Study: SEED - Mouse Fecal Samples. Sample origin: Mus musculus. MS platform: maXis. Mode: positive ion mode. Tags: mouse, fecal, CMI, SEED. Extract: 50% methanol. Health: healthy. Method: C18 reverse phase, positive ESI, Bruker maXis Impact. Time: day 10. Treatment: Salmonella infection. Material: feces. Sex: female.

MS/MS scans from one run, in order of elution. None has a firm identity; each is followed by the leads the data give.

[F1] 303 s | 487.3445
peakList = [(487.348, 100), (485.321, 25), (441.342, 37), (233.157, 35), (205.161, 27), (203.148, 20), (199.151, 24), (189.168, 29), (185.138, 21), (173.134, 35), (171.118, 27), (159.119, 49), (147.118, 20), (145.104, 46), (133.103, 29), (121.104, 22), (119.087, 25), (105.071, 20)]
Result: Ion formula C30H47O5+; adduct and structure open.

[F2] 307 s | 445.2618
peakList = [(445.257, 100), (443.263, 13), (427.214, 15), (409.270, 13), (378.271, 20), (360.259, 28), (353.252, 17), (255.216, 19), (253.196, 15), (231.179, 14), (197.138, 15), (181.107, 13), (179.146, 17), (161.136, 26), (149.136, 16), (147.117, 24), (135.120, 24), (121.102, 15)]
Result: Tentative composition C24H38NaO6+. A better scan would help confirm this.

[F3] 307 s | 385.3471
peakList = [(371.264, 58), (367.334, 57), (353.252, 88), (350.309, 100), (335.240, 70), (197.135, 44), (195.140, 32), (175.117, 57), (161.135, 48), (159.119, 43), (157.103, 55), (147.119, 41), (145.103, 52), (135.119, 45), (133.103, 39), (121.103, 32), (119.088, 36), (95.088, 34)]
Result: Mass differences fit H2O + NH3 to 350.309. Small ions: 159.119 C12H15+, 157.103 C12H13+, 145.103 C11H13+, 133.103 C10H13+. Formula: undetermined. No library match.

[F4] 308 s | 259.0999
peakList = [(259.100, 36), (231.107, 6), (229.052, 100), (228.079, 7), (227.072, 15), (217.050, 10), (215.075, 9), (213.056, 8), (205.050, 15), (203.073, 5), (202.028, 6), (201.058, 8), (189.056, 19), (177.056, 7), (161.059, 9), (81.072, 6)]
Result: Likely formula C15H14O4 ([M+H]+, ion C15H15O4+).
Peak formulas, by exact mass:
m/z 177.056 C10H9O3+
m/z 189.056 C11H9O3+
m/z 203.073 C12H11O3+
m/z 205.050 C11H9O4+
m/z 213.056 C13H9O3+
m/z 217.050 C12H9O4+
m/z 227.072 C14H11O3+
m/z 229.052 C13H9O4+
m/z 259.100 C15H15O4+ (precursor)
Structure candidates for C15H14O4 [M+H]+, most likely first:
Xanthoxyletin, COc1c2c(cc3oc(=O)ccc13)OC(C)(C)C=C2 (24%)
5-Methoxyseselin, COc1cc2c(c3oc(=O)ccc13)C=CC(C)(C)O2 (7%)
none of these (69%)

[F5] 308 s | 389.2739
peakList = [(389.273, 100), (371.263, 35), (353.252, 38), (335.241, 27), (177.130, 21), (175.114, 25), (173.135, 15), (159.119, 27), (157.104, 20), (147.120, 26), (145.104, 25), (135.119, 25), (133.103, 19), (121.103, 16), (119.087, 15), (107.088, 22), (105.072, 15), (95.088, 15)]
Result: Mass differences fit H2O to 371.263, 2 H2O to 353.252, 3 H2O to 335.241. Small ions: 173.135 C13H17+, 121.103 C9H13+, 119.087 C9H11+, 105.072 C8H9+. Formula: undetermined. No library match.

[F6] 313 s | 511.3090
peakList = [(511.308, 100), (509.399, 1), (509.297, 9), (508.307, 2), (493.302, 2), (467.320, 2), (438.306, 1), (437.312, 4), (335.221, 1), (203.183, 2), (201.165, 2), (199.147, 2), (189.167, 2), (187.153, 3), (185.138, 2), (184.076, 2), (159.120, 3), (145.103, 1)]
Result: Mass differences fit H2O to 493.302, CO2 to 467.320. Small ions: 145.103 C11H13+. Formula: undetermined. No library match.

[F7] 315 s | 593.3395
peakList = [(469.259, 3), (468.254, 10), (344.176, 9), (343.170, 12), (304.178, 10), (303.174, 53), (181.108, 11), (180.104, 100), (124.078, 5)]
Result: Tentatively Urobilinogen, CCC1=C(C)C(Cc2[nH]c(Cc3[nH]c(CC4NC(=O)C(C)=C4CC)c(C)c3CCC(=O)O)c(CCC(=O)O)c2C)NC1=O (C33H44N4O6, [M+H]+).
Peak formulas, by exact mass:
m/z 124.078 C7H10NO+
m/z 180.104 C10H14NO2+
m/z 303.174 C17H23N2O3+
Structure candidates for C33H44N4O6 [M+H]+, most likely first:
Urobilinogen, CCC1=C(C)C(Cc2[nH]c(Cc3[nH]c(CC4NC(=O)C(C)=C4CC)c(C)c3CCC(=O)O)c(CCC(=O)O)c2C)NC1=O (65%)
CCC1=C(C)C(Cc2[nH]c(Cc3[nH]c(CC4NC(=O)C(CC)=C4C)c(C)c3CCC(=O)O)c(CCC(=O)O)c2C)NC1=O (6%)
none of these (29%)

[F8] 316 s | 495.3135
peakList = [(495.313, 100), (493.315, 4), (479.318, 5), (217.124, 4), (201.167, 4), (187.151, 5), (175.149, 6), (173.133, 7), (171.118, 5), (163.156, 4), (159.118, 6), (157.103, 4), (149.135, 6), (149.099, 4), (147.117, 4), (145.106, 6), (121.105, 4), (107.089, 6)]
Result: Ion formula C29H44NaO5+; adduct and structure open. This ion alone may not settle the call.

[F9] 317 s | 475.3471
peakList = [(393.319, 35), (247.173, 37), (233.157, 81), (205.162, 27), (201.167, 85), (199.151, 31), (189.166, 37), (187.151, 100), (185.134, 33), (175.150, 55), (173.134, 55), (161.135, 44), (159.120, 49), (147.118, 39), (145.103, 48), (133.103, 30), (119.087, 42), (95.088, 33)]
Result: Likely formula C29H46O5 ([M+H]+, ion C29H47O5+). Likely class: Prenol lipids.
Peak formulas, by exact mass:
m/z 119.087 C9H11+
m/z 133.103 C10H13+
m/z 145.103 C11H13+
m/z 147.118 C11H15+
m/z 173.134 C13H17+
m/z 175.150 C13H19+
m/z 185.134 C14H17+
m/z 189.166 C14H21+
m/z 201.167 C15H21+
m/z 233.157 C15H21O2+
m/z 393.319 C28H41O+

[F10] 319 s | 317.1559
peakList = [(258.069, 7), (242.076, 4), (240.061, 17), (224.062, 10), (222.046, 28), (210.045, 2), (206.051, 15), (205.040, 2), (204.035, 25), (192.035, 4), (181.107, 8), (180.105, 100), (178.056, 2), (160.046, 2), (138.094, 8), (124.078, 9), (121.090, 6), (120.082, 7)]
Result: Small ions: 124.078 C7H10NO+, 120.082 C8H10N+. Formula: undetermined. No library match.

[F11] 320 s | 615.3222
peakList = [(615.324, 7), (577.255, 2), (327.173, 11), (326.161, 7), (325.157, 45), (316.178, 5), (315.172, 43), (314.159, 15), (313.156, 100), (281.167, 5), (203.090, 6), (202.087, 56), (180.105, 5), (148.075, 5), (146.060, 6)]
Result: Tentatively Urobilinogen, CCC1=C(C)C(Cc2[nH]c(Cc3[nH]c(CC4NC(=O)C(C)=C4CC)c(C)c3CCC(=O)O)c(CCC(=O)O)c2C)NC1=O (C33H44N4O6, [M+Na]+). Likely class: Tetrapyrroles and derivatives.
Peak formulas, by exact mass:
m/z 202.087 C12H12NO2+
m/z 281.167 C18H21N2O+
m/z 615.324 C33H44N4NaO6+ (precursor)
Structure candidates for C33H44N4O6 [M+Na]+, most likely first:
Urobilinogen, CCC1=C(C)C(Cc2[nH]c(Cc3[nH]c(CC4NC(=O)C(C)=C4CC)c(C)c3CCC(=O)O)c(CCC(=O)O)c2C)NC1=O (57%)
CCC1=C(C)C(Cc2[nH]c(Cc3[nH]c(CC4NC(=O)C(CC)=C4C)c(C)c3CCC(=O)O)c(CCC(=O)O)c2C)NC1=O (16%)
none of these (27%)

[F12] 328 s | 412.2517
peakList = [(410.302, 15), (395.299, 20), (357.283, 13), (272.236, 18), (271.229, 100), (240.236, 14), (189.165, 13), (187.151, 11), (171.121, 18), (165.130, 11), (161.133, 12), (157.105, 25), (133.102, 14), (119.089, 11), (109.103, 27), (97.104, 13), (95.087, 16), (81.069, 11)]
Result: Small ions: 165.130 C11H17O+, 161.133 C12H17+, 133.102 C10H13+, 109.103 C8H13+, 95.087 C7H11+. Ranked ion formulas (unconfirmed): C22H38NO4S+ (score 0.11, explains 73%). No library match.

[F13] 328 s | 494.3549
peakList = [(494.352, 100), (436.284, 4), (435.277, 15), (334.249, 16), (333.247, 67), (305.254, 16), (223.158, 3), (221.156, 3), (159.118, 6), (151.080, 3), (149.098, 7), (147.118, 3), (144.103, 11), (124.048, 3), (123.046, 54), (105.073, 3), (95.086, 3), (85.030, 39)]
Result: Small ions: 159.118 C12H15+, 123.046 C7H7O2+, 85.030 C4H5O2+. Formula: undetermined. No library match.

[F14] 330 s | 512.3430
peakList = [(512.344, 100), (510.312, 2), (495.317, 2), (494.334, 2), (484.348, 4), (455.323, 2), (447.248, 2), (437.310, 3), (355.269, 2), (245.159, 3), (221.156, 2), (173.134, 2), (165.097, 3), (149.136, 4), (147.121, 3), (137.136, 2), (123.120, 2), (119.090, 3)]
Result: Tentative composition C28H50NO5S+.
Peak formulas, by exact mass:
m/z 119.090 C6H15S+
m/z 147.121 C8H19S+
m/z 165.097 C7H17O2S+
m/z 173.134 C13H17+
m/z 221.156 C14H21O2+
m/z 245.159 C13H25O2S+
m/z 355.269 C21H39O2S+
m/z 437.310 C26H45O3S+
m/z 455.323 C26H47O4S+
m/z 484.348 C27H50NO4S+
m/z 494.334 C28H48NO4S+
m/z 495.317 C28H47O5S+
m/z 512.344 C28H50NO5S+ (precursor)

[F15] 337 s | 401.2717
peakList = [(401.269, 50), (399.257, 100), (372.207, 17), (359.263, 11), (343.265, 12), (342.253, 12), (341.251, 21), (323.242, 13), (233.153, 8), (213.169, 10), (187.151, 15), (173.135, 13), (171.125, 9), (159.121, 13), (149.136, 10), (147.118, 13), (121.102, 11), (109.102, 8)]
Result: Mass differences fit C2H2O to 359.263, C2H4O2 to 341.251. Small ions: 173.135 C13H17+, 147.118 C11H15+, 121.102 C9H13+, 109.102 C8H13+. Formula: undetermined. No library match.

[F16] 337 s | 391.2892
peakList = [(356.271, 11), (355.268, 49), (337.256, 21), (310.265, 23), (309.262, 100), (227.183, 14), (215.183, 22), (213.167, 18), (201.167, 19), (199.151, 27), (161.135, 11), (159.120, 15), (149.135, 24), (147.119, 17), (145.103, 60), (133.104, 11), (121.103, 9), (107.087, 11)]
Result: Tentatively 12-Ketolithocholic acid, CC(CCC(=O)O)C1CCC2C3CCC4CC(O)CCC4(C)C3CC(=O)C12C (C24H38O4, [M+H]+). Likely class: Steroids and steroid derivatives. A better scan would help confirm this.
Peak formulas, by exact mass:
m/z 107.087 C8H11+
m/z 149.135 C11H17+
m/z 213.167 C16H21+
m/z 227.183 C17H23+
m/z 309.262 C23H33+
m/z 337.256 C24H33O+
m/z 355.268 C24H35O2+
Structure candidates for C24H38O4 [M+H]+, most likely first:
12-Ketolithocholic acid, CC(CCC(=O)O)C1CCC2C3CCC4CC(O)CCC4(C)C3CC(=O)C12C (52%)
CC(CC(O)C(=O)O)C1CCC2C3CCC4CCCCC4(C)C3CC(=O)C12C (5%)
7beta-Hydroxy-12-oxo-5beta-cholan-24-oic Acid, CC(CCC(=O)O)C1CCC2C3C(O)CC4CCCCC4(C)C3CC(=O)C12C (4%)
none of these (39%)

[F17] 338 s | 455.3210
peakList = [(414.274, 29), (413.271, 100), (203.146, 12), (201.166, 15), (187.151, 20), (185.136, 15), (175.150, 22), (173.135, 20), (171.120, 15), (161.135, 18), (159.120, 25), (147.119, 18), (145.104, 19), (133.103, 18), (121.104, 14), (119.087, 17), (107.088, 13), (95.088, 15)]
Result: Ion formula C29H43O4+; adduct and structure open. A better scan would help confirm this.

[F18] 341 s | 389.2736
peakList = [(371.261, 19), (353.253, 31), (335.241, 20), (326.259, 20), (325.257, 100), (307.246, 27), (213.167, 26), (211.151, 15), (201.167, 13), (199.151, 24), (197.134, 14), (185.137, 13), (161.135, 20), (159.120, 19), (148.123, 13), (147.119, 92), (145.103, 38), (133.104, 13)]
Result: Tentatively 3,12-Diketocholanic acid, CC(CCC(=O)O)C1CCC2C3CCC4CC(=O)CCC4(C)C3CC(=O)C12C (C24H36O4, [M+H]+). Likely class: Steroids and steroid derivatives.
Peak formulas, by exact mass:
m/z 145.103 C11H13+
m/z 147.119 C11H15+
m/z 197.134 C15H17+
m/z 211.151 C16H19+
m/z 213.167 C16H21+
m/z 307.246 C23H31+
m/z 325.257 C23H33O+
m/z 335.241 C24H31O+
m/z 371.261 C24H35O3+
Structure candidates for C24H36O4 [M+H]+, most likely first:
3,12-Diketocholanic acid, CC(CCC(=O)O)C1CCC2C3CCC4CC(=O)CCC4(C)C3CC(=O)C12C (69%)
7,12-Dioxo-5beta-cholan-24-oic acid, CC(CCC(=O)O)C1CCC2C3C(=O)CC4CCCCC4(C)C3CC(=O)C12C (3%)
none of these (28%)

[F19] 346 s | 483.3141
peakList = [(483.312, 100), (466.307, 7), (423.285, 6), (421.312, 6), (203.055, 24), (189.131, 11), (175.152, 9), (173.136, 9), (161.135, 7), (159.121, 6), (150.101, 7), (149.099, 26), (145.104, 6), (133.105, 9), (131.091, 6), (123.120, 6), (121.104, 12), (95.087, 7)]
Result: Small ions: 95.087 C7H11+. Formula: undetermined. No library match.

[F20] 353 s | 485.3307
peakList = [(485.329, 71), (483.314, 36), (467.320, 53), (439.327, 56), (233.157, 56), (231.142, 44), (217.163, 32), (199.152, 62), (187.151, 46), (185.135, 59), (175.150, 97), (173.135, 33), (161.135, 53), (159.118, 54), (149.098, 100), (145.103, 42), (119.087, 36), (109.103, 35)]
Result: Likely formula C30H44O5 ([M+H]+, ion C30H45O5+).

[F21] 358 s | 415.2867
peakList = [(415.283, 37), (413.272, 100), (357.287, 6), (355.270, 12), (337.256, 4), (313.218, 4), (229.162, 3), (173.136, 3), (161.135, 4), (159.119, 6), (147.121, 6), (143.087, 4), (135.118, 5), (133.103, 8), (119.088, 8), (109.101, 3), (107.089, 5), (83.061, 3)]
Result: Ion formula C24H40NaO4+; adduct and structure open. Much of the strong signal is not assigned to this ion.

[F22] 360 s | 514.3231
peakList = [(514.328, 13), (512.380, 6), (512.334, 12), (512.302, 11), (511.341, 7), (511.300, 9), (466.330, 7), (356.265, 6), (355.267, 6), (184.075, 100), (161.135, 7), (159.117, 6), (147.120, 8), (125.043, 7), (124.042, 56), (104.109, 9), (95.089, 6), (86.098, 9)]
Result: Small ions: 104.109 C5H14NO+, 86.098 C5H12N+. Formula: undetermined. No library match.

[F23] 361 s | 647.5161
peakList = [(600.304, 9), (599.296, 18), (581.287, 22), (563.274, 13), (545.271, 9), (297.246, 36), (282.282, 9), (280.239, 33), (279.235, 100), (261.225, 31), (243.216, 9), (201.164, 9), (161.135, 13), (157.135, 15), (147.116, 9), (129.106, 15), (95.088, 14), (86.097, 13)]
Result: Small ions: 86.097 C5H12N+. Formula: undetermined. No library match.

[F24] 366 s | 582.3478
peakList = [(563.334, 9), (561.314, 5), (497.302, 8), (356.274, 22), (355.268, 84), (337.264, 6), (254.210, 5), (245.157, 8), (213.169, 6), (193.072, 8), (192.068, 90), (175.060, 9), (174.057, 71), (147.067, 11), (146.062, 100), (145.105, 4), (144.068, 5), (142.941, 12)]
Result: Ranked ion formulas (unconfirmed): C31H52NO7S+ (score 0.29, explains 96%). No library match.

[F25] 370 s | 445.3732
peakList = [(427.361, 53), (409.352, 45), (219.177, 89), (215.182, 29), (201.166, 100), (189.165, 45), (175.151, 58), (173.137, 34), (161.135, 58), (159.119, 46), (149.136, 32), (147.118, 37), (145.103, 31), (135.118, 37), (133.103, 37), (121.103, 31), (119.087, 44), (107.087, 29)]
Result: Likely formula C29H48O3 ([M+H]+, ion C29H49O3+).
Peak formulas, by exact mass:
m/z 107.087 C8H11+
m/z 119.087 C9H11+
m/z 133.103 C10H13+
m/z 135.118 C10H15+
m/z 145.103 C11H13+
m/z 147.118 C11H15+
m/z 159.119 C12H15+
m/z 189.165 C14H21+
m/z 201.166 C15H21+
m/z 215.182 C16H23+
m/z 219.177 C15H23O+
m/z 409.352 C29H45O+
m/z 427.361 C29H47O2+
